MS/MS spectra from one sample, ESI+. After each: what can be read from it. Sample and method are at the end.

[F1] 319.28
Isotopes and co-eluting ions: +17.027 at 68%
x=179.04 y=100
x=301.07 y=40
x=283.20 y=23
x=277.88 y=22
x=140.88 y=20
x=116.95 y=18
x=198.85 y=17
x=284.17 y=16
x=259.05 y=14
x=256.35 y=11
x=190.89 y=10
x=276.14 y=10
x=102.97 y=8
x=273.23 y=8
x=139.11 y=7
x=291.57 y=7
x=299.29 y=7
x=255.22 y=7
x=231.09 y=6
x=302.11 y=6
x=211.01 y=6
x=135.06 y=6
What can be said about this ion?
Ion formula probably C18H39O4+. The call may need more than this one scan. tR 2948 s. Energy setting: 35.

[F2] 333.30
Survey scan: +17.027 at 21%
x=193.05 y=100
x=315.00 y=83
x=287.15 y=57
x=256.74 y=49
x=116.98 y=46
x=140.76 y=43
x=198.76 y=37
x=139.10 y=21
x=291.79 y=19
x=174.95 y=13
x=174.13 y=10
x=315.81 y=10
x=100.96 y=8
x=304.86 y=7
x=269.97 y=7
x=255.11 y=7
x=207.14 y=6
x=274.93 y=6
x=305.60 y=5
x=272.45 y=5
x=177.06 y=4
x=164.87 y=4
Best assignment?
Ion formula probably C19H41O4+. The call may need more than this one scan. tR 2851 s. Energy setting: 35.

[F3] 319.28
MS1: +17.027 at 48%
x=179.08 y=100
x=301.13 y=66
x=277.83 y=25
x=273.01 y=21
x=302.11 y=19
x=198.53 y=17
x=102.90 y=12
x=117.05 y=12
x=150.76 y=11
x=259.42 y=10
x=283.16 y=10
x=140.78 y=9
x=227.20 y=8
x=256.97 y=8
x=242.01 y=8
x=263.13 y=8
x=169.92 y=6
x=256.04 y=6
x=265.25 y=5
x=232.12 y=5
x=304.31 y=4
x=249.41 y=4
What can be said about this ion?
Ion formula probably C18H39O4+. The call may need more than this one scan. tR 2844 s. Energy setting: 35.

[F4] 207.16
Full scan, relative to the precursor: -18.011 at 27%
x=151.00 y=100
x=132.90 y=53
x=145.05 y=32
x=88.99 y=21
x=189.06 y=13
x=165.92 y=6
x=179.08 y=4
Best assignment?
Ion formula probably C10H23O4+. The call may need more than this one scan. tR 2795 s. Energy setting: 35.

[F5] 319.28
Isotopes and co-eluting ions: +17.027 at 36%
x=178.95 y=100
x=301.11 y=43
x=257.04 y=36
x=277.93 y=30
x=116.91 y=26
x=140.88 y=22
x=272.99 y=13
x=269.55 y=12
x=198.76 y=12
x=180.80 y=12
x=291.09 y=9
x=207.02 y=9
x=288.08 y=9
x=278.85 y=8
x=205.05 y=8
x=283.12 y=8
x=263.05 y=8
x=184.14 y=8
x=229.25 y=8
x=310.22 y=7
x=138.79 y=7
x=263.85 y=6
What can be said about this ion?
Ion formula probably C18H39O4+. The call may need more than this one scan. tR 2885 s. Energy setting: 35.

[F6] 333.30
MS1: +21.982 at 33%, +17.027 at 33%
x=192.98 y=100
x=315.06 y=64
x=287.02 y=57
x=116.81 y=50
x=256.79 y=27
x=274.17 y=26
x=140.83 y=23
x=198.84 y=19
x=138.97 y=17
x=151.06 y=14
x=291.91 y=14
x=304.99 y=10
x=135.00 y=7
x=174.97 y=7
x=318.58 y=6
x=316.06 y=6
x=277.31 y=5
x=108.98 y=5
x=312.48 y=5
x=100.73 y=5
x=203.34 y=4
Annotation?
Ion formula probably C19H41O4+. The call may need more than this one scan. tR 2800 s. Energy setting: 35.

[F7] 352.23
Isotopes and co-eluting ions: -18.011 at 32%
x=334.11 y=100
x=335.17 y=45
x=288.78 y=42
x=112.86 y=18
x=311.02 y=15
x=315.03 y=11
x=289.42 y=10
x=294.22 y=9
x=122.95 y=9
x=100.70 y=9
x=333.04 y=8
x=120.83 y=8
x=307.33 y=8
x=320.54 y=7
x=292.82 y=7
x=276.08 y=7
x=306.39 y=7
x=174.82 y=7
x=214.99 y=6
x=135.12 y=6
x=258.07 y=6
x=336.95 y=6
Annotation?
Ion formula probably C16H34NO7+. The call may need more than this one scan. tR 2888 s. Energy setting: 35.

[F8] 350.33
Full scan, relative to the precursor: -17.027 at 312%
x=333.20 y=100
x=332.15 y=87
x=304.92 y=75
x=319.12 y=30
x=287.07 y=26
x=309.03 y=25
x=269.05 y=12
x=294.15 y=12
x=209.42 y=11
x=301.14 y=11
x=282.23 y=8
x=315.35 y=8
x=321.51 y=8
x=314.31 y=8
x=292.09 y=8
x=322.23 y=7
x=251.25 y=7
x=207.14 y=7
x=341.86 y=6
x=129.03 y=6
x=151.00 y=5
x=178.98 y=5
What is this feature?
Ion formula probably C19H44NO4+. The call may need more than this one scan. tR 2897 s. Energy setting: 35.

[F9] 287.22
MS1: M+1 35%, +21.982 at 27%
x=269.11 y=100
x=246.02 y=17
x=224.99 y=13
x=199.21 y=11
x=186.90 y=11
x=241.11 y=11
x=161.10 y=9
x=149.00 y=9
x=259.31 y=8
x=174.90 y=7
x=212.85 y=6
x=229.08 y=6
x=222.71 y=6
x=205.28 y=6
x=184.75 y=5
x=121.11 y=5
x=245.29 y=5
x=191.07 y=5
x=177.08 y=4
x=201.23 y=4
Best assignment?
Ion formula probably C16H31O4+. The call may need more than this one scan. tR 2799 s. Energy setting: 35.

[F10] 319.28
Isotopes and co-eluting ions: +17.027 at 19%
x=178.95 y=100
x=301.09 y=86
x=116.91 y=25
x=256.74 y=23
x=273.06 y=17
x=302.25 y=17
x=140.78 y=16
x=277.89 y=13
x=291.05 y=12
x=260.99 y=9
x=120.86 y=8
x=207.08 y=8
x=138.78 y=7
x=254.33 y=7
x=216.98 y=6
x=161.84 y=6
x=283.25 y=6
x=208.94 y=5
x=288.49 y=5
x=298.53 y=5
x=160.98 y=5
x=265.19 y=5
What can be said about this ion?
Ion formula probably C18H39O4+. The call may need more than this one scan. tR 2997 s. Energy setting: 35.

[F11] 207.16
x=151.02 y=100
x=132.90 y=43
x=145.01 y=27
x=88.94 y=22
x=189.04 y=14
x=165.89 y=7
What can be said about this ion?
Ion formula probably C10H23O4+. The call may need more than this one scan. tR 2949 s. Energy setting: 35.

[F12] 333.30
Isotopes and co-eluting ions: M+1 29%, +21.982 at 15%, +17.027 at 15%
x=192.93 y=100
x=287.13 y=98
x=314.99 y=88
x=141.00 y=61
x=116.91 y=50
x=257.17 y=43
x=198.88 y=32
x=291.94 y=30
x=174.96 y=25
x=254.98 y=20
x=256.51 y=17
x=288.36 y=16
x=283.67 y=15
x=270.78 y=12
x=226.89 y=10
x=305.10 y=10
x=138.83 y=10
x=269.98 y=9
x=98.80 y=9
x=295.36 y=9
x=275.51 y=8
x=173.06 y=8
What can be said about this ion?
Ion formula probably C19H41O4+. The call may need more than this one scan. tR 2932 s. Energy setting: 35.

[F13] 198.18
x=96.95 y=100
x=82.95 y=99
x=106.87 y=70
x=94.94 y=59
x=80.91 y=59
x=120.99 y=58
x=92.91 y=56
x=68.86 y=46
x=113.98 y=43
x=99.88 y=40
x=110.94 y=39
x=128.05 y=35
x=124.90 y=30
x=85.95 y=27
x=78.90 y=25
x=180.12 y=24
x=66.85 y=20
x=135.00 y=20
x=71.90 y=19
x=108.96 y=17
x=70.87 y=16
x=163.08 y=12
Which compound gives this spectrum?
Ion formula probably C12H24NO+. The call may need more than this one scan. tR 2825 s. Energy setting: 35.

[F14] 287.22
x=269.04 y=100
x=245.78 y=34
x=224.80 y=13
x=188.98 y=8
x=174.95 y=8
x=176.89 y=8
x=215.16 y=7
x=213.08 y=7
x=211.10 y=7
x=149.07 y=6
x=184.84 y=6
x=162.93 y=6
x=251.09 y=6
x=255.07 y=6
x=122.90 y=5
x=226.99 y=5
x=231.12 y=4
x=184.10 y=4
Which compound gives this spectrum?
Ion formula probably C16H31O4+. The call may need more than this one scan. tR 2958 s. Energy setting: 35.

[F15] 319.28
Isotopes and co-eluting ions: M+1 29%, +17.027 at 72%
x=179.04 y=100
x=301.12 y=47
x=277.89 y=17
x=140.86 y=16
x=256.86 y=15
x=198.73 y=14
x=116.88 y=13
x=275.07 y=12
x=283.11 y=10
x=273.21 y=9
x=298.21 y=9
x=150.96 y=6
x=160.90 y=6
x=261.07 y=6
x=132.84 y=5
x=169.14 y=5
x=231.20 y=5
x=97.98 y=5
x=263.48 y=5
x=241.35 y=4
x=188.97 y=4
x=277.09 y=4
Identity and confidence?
Ion formula probably C18H39O4+. The call may need more than this one scan. tR 2811 s. Energy setting: 35.

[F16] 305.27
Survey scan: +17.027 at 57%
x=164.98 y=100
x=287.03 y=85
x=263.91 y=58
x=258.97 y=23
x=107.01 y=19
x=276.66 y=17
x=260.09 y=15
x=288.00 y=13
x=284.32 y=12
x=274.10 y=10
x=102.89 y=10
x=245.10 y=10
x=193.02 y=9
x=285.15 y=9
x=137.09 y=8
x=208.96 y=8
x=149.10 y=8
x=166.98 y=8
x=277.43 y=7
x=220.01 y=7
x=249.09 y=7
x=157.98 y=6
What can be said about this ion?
Ion formula probably C17H37O4+. The call may need more than this one scan. tR 2811 s. Energy setting: 35.

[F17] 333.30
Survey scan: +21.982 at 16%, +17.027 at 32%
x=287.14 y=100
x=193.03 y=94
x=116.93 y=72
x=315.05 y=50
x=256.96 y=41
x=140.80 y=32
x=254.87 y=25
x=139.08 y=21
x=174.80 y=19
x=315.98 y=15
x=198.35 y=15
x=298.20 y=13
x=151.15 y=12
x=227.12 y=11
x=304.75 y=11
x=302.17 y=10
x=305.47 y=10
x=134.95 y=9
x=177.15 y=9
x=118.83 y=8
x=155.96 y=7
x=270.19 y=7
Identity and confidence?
Ion formula probably C19H41O4+. The call may need more than this one scan. tR 2984 s. Energy setting: 35.

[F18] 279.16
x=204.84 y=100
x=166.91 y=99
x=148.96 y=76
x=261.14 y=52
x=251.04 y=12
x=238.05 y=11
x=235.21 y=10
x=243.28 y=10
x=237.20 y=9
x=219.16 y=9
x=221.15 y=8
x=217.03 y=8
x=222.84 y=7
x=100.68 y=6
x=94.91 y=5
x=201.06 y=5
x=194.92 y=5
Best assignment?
Ion formula probably C16H23O4+. The call may need more than this one scan. tR 2845 s. Energy setting: 35.

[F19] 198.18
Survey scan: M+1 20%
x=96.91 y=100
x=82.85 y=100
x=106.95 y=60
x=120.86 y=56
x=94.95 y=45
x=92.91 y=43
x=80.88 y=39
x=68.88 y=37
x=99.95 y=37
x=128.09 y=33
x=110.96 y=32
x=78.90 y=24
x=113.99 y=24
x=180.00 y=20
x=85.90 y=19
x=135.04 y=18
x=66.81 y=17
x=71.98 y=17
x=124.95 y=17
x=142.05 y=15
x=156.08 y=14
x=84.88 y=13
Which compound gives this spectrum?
Ion formula probably C12H24NO+. The call may need more than this one scan. tR 2930 s. Energy setting: 35.

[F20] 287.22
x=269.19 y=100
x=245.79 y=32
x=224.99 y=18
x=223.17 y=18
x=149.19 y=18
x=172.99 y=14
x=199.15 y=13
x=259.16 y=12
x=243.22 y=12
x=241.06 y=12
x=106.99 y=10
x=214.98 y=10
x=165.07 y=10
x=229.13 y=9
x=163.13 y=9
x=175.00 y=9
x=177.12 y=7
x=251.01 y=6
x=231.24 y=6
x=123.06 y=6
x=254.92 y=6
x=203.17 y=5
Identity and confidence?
Ion formula probably C16H31O4+. The call may need more than this one scan. tR 2849 s. Energy setting: 35.

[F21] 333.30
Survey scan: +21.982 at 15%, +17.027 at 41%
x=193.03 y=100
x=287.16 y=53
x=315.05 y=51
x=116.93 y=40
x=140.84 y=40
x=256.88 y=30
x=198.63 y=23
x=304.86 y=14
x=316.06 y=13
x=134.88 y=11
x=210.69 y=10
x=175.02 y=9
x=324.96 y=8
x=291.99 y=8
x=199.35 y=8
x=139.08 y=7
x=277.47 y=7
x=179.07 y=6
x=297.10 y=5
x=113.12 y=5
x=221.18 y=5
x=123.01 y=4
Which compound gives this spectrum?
Ion formula probably C19H41O4+. The call may need more than this one scan. tR 2909 s. Energy setting: 35.

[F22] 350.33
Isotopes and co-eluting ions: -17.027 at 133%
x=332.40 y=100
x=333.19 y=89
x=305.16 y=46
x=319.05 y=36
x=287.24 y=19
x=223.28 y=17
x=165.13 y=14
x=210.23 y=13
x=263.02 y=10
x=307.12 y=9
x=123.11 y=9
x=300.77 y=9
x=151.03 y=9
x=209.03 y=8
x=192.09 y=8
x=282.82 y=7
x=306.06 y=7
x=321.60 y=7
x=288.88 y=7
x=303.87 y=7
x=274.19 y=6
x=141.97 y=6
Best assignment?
Ion formula probably C19H44NO4+. The call may need more than this one scan. tR 2966 s. Energy setting: 35.

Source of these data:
MS platform: LTQ-FT (Thermo Fisher Scientific)
Run details: blank injection
Dataset: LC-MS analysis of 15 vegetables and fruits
